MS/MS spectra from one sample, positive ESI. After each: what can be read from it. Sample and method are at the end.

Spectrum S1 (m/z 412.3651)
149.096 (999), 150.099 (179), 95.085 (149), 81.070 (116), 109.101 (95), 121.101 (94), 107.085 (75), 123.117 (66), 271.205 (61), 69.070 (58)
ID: Tentative composition C29H47O+. The selected precursor is its M+1 isotope peak. Elutes at 6.7 min.

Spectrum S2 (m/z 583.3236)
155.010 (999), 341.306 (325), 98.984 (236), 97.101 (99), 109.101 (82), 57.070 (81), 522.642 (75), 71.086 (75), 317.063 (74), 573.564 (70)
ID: Probably LPI 18:0, C27H53O12P, as [M+H-H2O]+. Elutes at 6.7 min.
Annotated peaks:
341.306 C21H41O3+
317.063 C9H18O10P+
155.010 C3H8O5P+
109.101 C8H13+
98.984 H4O4P+
97.101 C7H13+
71.086 C5H11+
57.070 C4H9+

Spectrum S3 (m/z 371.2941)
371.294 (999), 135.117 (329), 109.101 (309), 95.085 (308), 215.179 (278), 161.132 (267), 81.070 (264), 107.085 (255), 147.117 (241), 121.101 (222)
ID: Likely Methyl Deoxycholate, COC(=O)CCC(C)C1CCC2C3CCC4CC(O)CCC4(C)C3CC(O)C12C or a close isomer (C25H42O4, [M+H-2H2O]+). Likely class: Steroids and steroid derivatives. Elutes at 6.7 min.
Annotated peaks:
371.294 C25H39O2+ precursor
215.179 C16H23+ loss of C9H16O2
161.132 C12H17+
147.117 C11H15+
135.117 C10H15+
121.101 C9H13+
109.101 C8H13+
107.085 C8H11+
95.085 C7H11+
81.070 C6H9+
Possible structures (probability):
Methyl Deoxycholate, COC(=O)CCC(C)C1CCC2C3CCC4CC(O)CCC4(C)C3CC(O)C12C as [M+H-2H2O]+: 0.30
COC(=O)CCC(C)C1CCC2C3C(O)CC4CC(O)CCC4(C)C3CCC12C as [M+H-2H2O]+: 0.06
COC(=O)CCC(C)C1CCC2C3CCC4C=CCCC4(C)C3CC(O)C12C as [M+H-H2O]+: 0.05
COC(=O)CCC(C)C1CCC2C3CCC4CC(O)CCC4(C)C3C(O)CC12C as [M+H-2H2O]+: 0.05
CC(CCC(=O)O)C1(C)CCC2C3C(O)CC4CC(O)CCC4(C)C3CCC21C as [M+H-2H2O]+: 0.03
not listed: 0.51

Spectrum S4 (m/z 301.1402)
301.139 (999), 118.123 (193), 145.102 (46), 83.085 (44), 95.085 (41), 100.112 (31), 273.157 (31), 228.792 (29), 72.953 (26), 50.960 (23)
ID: Small ions: 145.102 C11H13+, 118.123 C6H16NO+, 100.112 C6H14N+, 95.085 C7H11+, 83.085 C6H11+. Formula: undetermined. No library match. Elutes at 6.7 min.

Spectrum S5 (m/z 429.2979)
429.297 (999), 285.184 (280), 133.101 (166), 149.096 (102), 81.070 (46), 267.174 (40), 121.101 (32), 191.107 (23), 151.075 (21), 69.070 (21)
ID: Tentative formulas, best first: C27H41O4+ (87% of fragment height). If C27H41O4+: fragment formulas: 285.184 C19H25O2+, 267.174 C19H23O+, 191.107 C12H15O2+, 151.075 C9H11O2+, 149.096 C10H13O+, 133.101 C10H13+, 121.101 C9H13+, 81.070 C6H9+, 69.070 C5H9+. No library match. Elutes at 6.7 min.

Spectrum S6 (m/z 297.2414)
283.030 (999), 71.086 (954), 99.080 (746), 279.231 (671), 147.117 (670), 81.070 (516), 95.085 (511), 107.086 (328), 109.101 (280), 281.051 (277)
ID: Composition C18H33O3+; not identified further. Elutes at 6.8 min.
Annotated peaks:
279.231 C18H31O2+ loss of H2O
147.117 C11H15+ loss of C7H18O3
109.101 C8H13+ loss of C10H20O3
107.086 C8H11+ loss of C10H22O3
99.080 C6H11O+ loss of C12H22O2
95.085 C7H11+
81.070 C6H9+
71.086 C5H11+

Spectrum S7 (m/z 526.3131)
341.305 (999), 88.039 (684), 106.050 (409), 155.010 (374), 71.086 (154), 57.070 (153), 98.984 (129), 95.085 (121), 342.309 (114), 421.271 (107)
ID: Tentatively the lipid LPS 18:0 (C24H48NO9P, [M+H]+). Elutes at 6.8 min.
Annotated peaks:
421.271 C21H42O6P+ loss of C3H7NO3
341.305 C21H41O3+ loss of C3H8NO6P
155.010 C3H8O5P+
106.050 C3H8NO3+
98.984 H4O4P+
95.085 C7H11+
88.039 C3H6NO2+
71.086 C5H11+
57.070 C4H9+

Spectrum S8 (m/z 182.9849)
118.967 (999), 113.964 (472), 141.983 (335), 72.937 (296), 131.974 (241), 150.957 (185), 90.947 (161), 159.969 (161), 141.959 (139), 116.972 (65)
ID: Likely inorganic or metal-containing ion. Elutes at 6.8 min.

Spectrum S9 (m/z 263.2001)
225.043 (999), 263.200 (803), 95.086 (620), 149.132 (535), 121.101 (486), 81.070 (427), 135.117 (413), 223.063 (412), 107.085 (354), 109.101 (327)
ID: Composition C17H27O2+; not identified further. Elutes at 6.8 min.
Annotated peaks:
263.200 C17H27O2+ precursor
149.132 C11H17+ loss of C6H10O2
135.117 C10H15+ loss of C7H12O2
121.101 C9H13+ loss of C8H14O2
109.101 C8H13+ loss of C9H14O2
107.085 C8H11+ loss of C9H16O2
95.086 C7H11+ loss of C10H16O2
81.070 C6H9+ loss of C11H18O2

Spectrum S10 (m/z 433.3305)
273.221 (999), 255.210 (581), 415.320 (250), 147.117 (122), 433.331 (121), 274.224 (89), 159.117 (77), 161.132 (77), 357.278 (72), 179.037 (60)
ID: Tentatively Barbourgenin, CC1C2C(CC3C4CCC5CC(O)CCC5(C)C4CCC32C)OC12CCC(CO)CO2 or a related isomer (C27H44O4, [M+H]+). Elutes at 6.8 min.
Annotated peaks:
433.331 C27H45O4+ precursor
415.320 C27H43O3+ loss of H2O
357.278 C24H37O2+ loss of C3H8O2
273.221 C19H29O+ loss of C8H16O3
255.210 C19H27+ loss of C8H18O4
161.132 C12H17+
159.117 C12H15+
147.117 C11H15+

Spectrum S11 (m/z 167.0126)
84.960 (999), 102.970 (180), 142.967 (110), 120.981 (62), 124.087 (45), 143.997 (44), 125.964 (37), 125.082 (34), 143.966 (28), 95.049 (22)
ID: Likely inorganic or metal-containing ion. Elutes at 6.8 min.

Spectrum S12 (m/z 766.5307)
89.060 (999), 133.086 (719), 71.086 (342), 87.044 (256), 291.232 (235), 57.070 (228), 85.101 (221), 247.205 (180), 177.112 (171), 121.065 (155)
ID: Tentatively CCCCCCCCCc1ccc(OCCOCCOCCOCCOCCOCCOCCOCCOCCOCCOCCOCCO)cc1 or a related isomer (C39H72O13, [M+NH4]+). Elutes at 6.8 min.
Annotated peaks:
291.232 C19H31O2+
247.205 C17H27O+
177.112 C8H17O4+
133.086 C6H13O3+
121.065 C8H9O+
89.060 C4H9O2+
87.044 C4H7O2+
85.101 C6H13+
71.086 C5H11+
57.070 C4H9+
Possible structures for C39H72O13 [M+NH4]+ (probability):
CCCCCCCCCc1ccc(OCCOCCOCCOCCOCCOCCOCCOCCOCCOCCOCCOCCO)cc1: 0.34
CCCCCCC(C)(C)c1ccc(OCCOCCOCCOCCOCCOCCOCCOCCOCCOCCOCCOCCO)cc1: 0.10
CCC(C)CCC(CC)c1ccc(OCCOCCOCCOCCOCCOCCOCCOCCOCCOCCOCCOCCO)cc1: 0.06
CCCCC(CCCC)c1ccc(OCCOCCOCCOCCOCCOCCOCCOCCOCCOCCOCCOCCO)cc1: 0.03
not listed: 0.47

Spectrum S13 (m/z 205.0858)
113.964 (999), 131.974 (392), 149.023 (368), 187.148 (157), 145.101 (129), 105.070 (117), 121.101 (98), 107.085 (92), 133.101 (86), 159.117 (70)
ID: Composition C12H13O3+; not identified further. Some main peaks are unassigned, so the spectrum may be mixed. Elutes at 6.8 min.

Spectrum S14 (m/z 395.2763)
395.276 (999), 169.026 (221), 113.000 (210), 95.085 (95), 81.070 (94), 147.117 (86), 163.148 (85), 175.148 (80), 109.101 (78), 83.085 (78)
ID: Composition C21H40NaO5+; not identified further. This ion alone may not settle the call. Elutes at 6.8 min.
Annotated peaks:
395.276 C21H40NaO5+ precursor
175.148 C13H19+
163.148 C12H19+
147.117 C11H15+
109.101 C8H13+
95.085 C7H11+
83.085 C6H11+
81.070 C6H9+

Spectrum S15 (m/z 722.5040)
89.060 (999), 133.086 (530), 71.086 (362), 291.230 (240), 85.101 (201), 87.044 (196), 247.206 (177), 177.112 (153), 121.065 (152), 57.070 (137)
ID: Tentatively CCCCCCCCCc1ccc(OCCOCCOCCOCCOCCOCCOCCOCCOCCOCCOCCO)cc1 or a related isomer (C37H68O12, [M+NH4]+). Elutes at 6.8 min.
Annotated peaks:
291.230 C19H31O2+
247.206 C17H27O+
177.112 C8H17O4+
133.086 C6H13O3+
121.065 C8H9O+
89.060 C4H9O2+
87.044 C4H7O2+
85.101 C6H13+
71.086 C5H11+
57.070 C4H9+
Possible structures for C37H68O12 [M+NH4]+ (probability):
CCCCCCCCCc1ccc(OCCOCCOCCOCCOCCOCCOCCOCCOCCOCCOCCO)cc1: 0.37
CCCCCCC(C)(C)c1ccc(OCCOCCOCCOCCOCCOCCOCCOCCOCCOCCOCCO)cc1: 0.11
CCC(C)CCC(CC)c1ccc(OCCOCCOCCOCCOCCOCCOCCOCCOCCOCCOCCO)cc1: 0.06
not listed: 0.46

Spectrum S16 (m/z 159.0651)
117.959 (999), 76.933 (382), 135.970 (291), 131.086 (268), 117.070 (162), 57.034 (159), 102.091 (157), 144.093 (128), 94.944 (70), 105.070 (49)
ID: Likely inorganic or metal-containing ion. This scan alone may not settle the call. Elutes at 6.8 min.

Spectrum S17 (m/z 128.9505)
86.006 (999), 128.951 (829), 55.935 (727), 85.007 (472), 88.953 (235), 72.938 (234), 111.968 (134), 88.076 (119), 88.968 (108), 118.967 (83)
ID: Likely inorganic or metal-containing ion. Elutes at 6.8 min.

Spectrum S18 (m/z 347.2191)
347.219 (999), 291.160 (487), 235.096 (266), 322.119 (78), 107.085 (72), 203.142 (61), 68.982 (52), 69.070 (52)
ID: Tentative composition C19H32NaO4+. This scan alone may not settle the call. Elutes at 6.8 min.

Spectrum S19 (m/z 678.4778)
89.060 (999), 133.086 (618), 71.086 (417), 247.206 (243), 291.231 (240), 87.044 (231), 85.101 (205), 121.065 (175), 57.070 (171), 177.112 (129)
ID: Tentatively CC(C)CCCCCCc1ccc(OCCOCCOCCOCCOCCOCCOCCOCCOCCOCCO)cc1 or a related isomer (C35H64O11, [M+NH4]+). Elutes at 6.9 min.
Annotated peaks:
291.231 C19H31O2+
247.206 C17H27O+
177.112 C8H17O4+
133.086 C6H13O3+
121.065 C8H9O+
89.060 C4H9O2+
87.044 C4H7O2+
85.101 C6H13+
71.086 C5H11+
57.070 C4H9+
Possible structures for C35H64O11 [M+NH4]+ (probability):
CCCCCCCCCc1ccc(OCCOCCOCCOCCOCCOCCOCCOCCOCCOCCO)cc1: 0.29
CCCCCCC(C)(C)c1ccc(OCCOCCOCCOCCOCCOCCOCCOCCOCCOCCO)cc1: 0.14
CC(C)C(C)CC(C)(C)c1ccc(OCCOCCOCCOCCOCCOCCOCCOCCOCCOCCO)cc1: 0.06
CC(C)CCCCCCc1ccc(OCCOCCOCCOCCOCCOCCOCCOCCOCCOCCO)cc1: 0.03
not listed: 0.48

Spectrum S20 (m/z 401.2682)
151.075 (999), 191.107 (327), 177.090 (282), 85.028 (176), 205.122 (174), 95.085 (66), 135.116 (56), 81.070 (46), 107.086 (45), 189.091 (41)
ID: [M+H]+ of C25H36O4; best candidate, uncertain: 11'-carboxy-gamma-tocotrienol, CC(=CCCC1(C)CCc2cc(O)c(C)c(C)c2O1)CCC=C(C)CCC(=O)O. Likely class: Prenol lipids. Elutes at 6.9 min.
Annotated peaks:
205.122 C13H17O2+ loss of C12H20O2
191.107 C12H15O2+
189.091 C12H13O2+
177.090 C11H13O2+
151.075 C9H11O2+
135.116 C10H15+
107.086 C8H11+
95.085 C7H11+
85.028 C4H5O2+
81.070 C6H9+
Possible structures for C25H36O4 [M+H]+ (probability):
11'-carboxy-gamma-tocotrienol, CC(=CCCC1(C)CCc2cc(O)c(C)c(C)c2O1)CCC=C(C)CCC(=O)O: 0.51
CCCOC(=O)C(C)=CCCC(C)=CCCC1(C)CCc2cc(O)cc(C)c2O1: 0.08
not listed: 0.41

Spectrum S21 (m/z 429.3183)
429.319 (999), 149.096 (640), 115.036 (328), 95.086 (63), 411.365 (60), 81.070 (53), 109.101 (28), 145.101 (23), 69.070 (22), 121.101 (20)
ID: Likely formula C22H46O6 ([M+Na]+, ion C22H46NaO6+). Elutes at 6.9 min.
Annotated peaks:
429.319 C22H46NaO6+ precursor
149.096 C10H13O+
115.036 C3H8NaO3+
109.101 C8H13+
95.086 C7H11+
81.070 C6H9+

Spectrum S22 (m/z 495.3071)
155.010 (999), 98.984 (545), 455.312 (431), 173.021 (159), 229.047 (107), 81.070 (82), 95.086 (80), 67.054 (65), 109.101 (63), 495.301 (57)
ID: Tentatively the lipid LPG O-18:2 (C24H47O8P, [M+H]+). Elutes at 6.9 min.
Annotated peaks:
229.047 C6H14O7P+
173.021 C3H10O6P+
155.010 C3H8O5P+
109.101 C8H13+
98.984 H4O4P+
95.086 C7H11+
81.070 C6H9+
67.054 C5H7+

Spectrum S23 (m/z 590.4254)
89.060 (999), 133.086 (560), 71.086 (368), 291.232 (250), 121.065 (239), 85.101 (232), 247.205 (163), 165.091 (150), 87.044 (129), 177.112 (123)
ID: Tentatively CCCCCCCCCc1ccc(OCCOCCOCCOCCOCCOCCOCCOCCO)cc1 or a related isomer (C31H56O9, [M+NH4]+). Elutes at 6.9 min.
Annotated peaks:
291.232 C19H31O2+
247.205 C17H27O+
165.091 C10H13O2+
121.065 C8H9O+
87.044 C4H7O2+
85.101 C6H13+
71.086 C5H11+
Possible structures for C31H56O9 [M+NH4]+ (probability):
CCCCCCCCCc1ccc(OCCOCCOCCOCCOCCOCCOCCOCCO)cc1: 0.42
CCCCCCC(C)(C)c1ccc(OCCOCCOCCOCCOCCOCCOCCOCCO)cc1: 0.07
CCC(C)CCC(CC)c1ccc(OCCOCCOCCOCCOCCOCCOCCOCCO)cc1: 0.03
not listed: 0.48

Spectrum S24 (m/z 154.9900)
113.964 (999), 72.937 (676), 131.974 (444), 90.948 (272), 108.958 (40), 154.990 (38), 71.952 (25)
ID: Likely inorganic or metal-containing ion. Elutes at 6.9 min.

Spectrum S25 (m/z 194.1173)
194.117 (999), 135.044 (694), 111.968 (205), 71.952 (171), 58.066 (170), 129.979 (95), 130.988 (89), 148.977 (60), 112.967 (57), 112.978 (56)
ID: [M]+ of C11H16NO2; best candidate, uncertain: (4-carboxyphenyl)methyl-trimethylazanium, C[N+](C)(C)Cc1ccc(C(=O)O)cc1. Elutes at 6.9 min.
Annotated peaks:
194.117 C11H16NO2+ precursor
135.044 C8H7O2+ loss of C3H9N
58.066 C3H8N+ loss of C8H8O2
Possible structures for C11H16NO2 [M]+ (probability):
(4-carboxyphenyl)methyl-trimethylazanium, C[N+](C)(C)Cc1ccc(C(=O)O)cc1: 0.51
not listed: 0.49

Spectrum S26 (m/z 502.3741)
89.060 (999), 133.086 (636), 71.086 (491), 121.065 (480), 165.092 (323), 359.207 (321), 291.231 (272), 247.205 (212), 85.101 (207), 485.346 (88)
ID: Tentatively CCCCCCCCCc1ccc(OCCOCCOCCOCCOCCOCCO)cc1 or a related isomer (C27H48O7, [M+NH4]+). Elutes at 6.9 min.
Annotated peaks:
485.346 C27H49O7+ loss of NH3
359.207 C18H31O7+ loss of C9H21N
247.205 C17H27O+
165.092 C10H13O2+
121.065 C8H9O+
85.101 C6H13+
71.086 C5H11+
Possible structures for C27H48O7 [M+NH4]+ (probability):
CCCCCCC(C)(C)c1ccc(OCCOCCOCCOCCOCCOCCO)cc1: 0.21
CCCCCCCCCc1ccc(OCCOCCOCCOCCOCCOCCO)cc1: 0.14
not listed: 0.65

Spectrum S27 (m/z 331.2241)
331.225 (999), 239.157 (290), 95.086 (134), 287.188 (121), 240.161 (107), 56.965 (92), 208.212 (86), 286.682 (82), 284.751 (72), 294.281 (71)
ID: Tentative composition C19H32NaO3+. This ion alone may not settle the call. Elutes at 6.9 min.

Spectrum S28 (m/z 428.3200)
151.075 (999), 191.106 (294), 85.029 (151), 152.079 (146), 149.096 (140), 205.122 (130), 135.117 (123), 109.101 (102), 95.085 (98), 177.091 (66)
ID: Small ions: 149.096 C10H13O+, 135.117 C10H15+, 109.101 C8H13+, 95.085 C7H11+, 85.029 C4H5O2+. Tentative formulas, best first: C24H46NO3S+ (90% of fragment height). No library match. Elutes at 6.9 min.

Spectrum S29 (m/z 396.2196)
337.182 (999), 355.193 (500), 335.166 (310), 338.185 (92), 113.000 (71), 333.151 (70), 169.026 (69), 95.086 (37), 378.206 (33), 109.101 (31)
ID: Tentative formulas, best first: C21H34NO4S+ (70% of fragment height). If right, neutral C21H33NO4S, [M+H]+. If C21H34NO4S+: main product ions: 355.193 C19H31O4S+, 337.182 C19H29O3S+, 335.166 C19H27O3S+, 333.151 C19H25O3S+. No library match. Elutes at 7.0 min.

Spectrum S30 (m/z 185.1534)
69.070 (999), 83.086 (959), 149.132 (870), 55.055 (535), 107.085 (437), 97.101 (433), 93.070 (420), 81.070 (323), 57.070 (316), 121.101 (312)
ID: Likely delta-Undecalactone, CCCCCCC1CCCC(=O)O1 or a close isomer (C11H20O2, [M+H]+). Elutes at 7.0 min.
Annotated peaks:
149.132 C11H17+ loss of 2 H2O
121.101 C9H13+ loss of C2H8O2
107.085 C8H11+ loss of C3H10O2
97.101 C7H13+ loss of C4H8O2
93.070 C7H9+ loss of C4H12O2
83.086 C6H11+ loss of C5H10O2
81.070 C6H9+ loss of C5H12O2
69.070 C5H9+ loss of C6H12O2
57.070 C4H9+ loss of C7H12O2
55.055 C4H7+ loss of C7H14O2
Possible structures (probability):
delta-Undecalactone, CCCCCCC1CCCC(=O)O1 as [M+H]+: 0.31
11-hydroxyundecanoic acid, O=C(O)CCCCCCCCCCO as [M+H-H2O]+: 0.06
CCCCCCC1(C)CCC(=O)O1 as [M+H]+: 0.04
not listed: 0.59

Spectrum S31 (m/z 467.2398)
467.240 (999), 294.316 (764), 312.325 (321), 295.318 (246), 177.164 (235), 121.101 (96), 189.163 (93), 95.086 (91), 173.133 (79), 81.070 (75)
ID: Composition C26H36NaO6+; not identified further. This ion alone may not settle the call. Elutes at 7.0 min.

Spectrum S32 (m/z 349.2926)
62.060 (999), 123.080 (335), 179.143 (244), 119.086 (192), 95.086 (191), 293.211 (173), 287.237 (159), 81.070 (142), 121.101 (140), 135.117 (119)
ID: Composition C22H38NO2+; not identified further. The selected precursor is its M+1 isotope peak. Elutes at 7.0 min.

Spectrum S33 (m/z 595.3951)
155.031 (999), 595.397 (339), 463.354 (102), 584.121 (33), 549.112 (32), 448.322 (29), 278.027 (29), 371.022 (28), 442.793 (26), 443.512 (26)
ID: Tentative composition C35H56NaO6+. Elutes at 7.0 min.
Annotated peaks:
595.397 C35H56NaO6+ precursor
463.354 C30H48NaO2+ loss of C5H8O4
155.031 C5H8NaO4+
Possible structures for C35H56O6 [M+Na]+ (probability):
CC1(C)CCC2(C(=O)O)CCC3(C)C(CCC4C5(C)CCC(OC(=O)CCCC(=O)O)C(C)(C)C5CCC43C)C2C1: 0.12
CC(C)C1CCC2(C(=O)O)CCC3(C)C(CCC4C5(C)CCC(OC(=O)CCCC(=O)O)C(C)(C)C5CCC43C)C12: 0.05
not listed: 0.83

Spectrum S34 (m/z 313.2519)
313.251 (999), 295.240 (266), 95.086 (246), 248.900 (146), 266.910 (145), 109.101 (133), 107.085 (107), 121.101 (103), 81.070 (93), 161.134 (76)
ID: Composition C22H33O+; not identified further. Elutes at 7.1 min.
Annotated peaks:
313.251 C22H33O+ precursor
121.101 C9H13+ loss of C13H20O
109.101 C8H13+
107.085 C8H11+
95.086 C7H11+
81.070 C6H9+
Possible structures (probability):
CC(=O)C1=CCC2C3CC=C4CC(C)CCC4(C)C3CCC12C as [M+H]+: 0.13
CC12CCCCC1=CCC1C2CCC2(C)C1CCC21CCC1=O as [M+H]+: 0.10
CC(C=O)C1CCC2C3CC=C4CC(O)CCC4(C)C3CCC12C as [M+H-H2O]+: 0.07
not listed: 0.70

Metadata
Sample origin: Mus musculus
MS platform: Q Exactive
Study design: Fecal metabolomics of male C57BL/6N mice in a sleep deprivation and social defeat stress study, sampled at four time points (surgery, pre-sleep deprivation, post-stress, necropsy). Mice received either MV or BBS treatment, and control groups include ad libitum sleep and home cage animals.
Preparation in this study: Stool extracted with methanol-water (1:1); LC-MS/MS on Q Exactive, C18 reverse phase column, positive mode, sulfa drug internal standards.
Time: pre sleep deprivation
Treatment: BBS (control)
Sleep: ad libitum
Method: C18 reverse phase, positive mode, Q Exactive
Extract: methanol-water (1:1)
Strain: C57BL/6N
Material: stool
Latitude and longitude as deposited: 42.06 N, 87.67 W
Project: ONR Primary - Stool
Keywords: sleep, GNPS, ONR, Stool, Metabolomics
Accession: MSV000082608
